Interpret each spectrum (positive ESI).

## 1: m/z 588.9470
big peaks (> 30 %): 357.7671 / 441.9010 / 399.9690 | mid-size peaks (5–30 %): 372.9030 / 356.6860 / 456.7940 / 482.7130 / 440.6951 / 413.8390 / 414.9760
Reads as inorganic or metal-containing ion. (p = 0.65). Eluted at 2645 s.

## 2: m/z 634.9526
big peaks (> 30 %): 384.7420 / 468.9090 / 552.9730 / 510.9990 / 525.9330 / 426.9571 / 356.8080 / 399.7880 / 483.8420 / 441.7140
Reads as inorganic or metal-containing ion. (p = 0.65). Eluted at 2644 s.

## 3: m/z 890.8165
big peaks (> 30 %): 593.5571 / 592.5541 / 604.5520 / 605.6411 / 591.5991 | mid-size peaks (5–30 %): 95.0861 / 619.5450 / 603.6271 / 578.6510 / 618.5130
Ion formula probably C56H108NO6+. Eluted at 2644 s.

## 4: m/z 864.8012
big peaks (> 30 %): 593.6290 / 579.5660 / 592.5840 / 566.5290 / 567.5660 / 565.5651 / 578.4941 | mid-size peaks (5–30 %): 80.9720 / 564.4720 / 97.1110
Ion formula probably C54H106NO6+. Eluted at 2644 s.

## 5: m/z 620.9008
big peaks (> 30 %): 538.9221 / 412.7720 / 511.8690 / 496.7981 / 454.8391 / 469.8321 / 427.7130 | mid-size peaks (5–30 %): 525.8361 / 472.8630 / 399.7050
Reads as inorganic or metal-containing ion. (p = 0.65). Eluted at 2645 s.

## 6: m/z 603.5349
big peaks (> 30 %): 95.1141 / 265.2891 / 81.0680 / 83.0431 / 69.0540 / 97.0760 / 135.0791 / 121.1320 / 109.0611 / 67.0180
Ion formula probably C39H71O4+. Eluted at 2645 s.

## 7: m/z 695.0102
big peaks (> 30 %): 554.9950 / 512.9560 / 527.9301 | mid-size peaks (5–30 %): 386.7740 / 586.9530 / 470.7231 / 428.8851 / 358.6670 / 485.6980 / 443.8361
Reads as inorganic or metal-containing ion. (p = 0.65). Eluted at 2644 s.

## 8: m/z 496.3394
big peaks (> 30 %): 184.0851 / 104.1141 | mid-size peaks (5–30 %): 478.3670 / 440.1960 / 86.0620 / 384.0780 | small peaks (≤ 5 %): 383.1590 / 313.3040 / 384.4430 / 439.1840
Ion formula probably C24H51NO7P+. A better scan would help confirm this. (p = 0.83). Eluted at 2644 s.

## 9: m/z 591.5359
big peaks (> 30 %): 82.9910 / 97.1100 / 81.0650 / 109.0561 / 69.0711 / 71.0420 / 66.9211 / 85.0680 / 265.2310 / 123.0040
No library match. Formula: undetermined. Eluted at 2643 s.

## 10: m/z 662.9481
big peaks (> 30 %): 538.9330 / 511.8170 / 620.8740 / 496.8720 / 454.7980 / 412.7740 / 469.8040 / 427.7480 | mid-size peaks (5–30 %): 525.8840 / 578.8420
Reads as inorganic or metal-containing ion. (p = 0.65). Eluted at 2644 s.

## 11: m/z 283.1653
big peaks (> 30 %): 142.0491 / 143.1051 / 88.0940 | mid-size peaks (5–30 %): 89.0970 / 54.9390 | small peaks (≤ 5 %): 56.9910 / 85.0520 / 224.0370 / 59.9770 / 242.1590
Ion formula probably C14H23N2O4+. Much of the strong signal is not assigned to this ion. Eluted at 2644 s.

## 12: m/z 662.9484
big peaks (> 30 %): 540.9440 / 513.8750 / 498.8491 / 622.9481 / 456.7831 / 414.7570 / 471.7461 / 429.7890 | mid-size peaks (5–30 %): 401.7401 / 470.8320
Reads as inorganic or metal-containing ion. (p = 0.65). Eluted at 2645 s.

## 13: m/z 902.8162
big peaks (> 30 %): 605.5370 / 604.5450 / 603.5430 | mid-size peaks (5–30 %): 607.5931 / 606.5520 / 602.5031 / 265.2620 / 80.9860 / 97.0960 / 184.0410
Composition C57H108NO6+; not identified further. Eluted at 2644 s.

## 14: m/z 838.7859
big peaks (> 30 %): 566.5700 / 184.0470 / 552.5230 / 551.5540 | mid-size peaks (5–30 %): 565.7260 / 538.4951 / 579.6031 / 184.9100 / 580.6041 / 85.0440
Ion formula probably C52H104NO6+. Eluted at 2645 s.

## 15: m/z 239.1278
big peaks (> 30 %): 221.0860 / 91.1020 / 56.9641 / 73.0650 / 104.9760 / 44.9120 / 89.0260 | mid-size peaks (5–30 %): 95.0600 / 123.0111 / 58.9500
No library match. Formula: undetermined. Eluted at 2643 s.

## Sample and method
Organism: Homo sapiens
Acquired on: Orbitrap Eclipse
Preparation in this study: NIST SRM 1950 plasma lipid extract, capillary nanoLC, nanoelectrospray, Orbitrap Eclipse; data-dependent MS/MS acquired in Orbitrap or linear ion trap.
Method: MS/MS in quadrupole linear ion trap
Material: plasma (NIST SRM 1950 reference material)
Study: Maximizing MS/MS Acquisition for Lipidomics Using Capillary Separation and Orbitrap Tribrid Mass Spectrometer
Tags: lipidomics, nanoLC, tribrid instrument
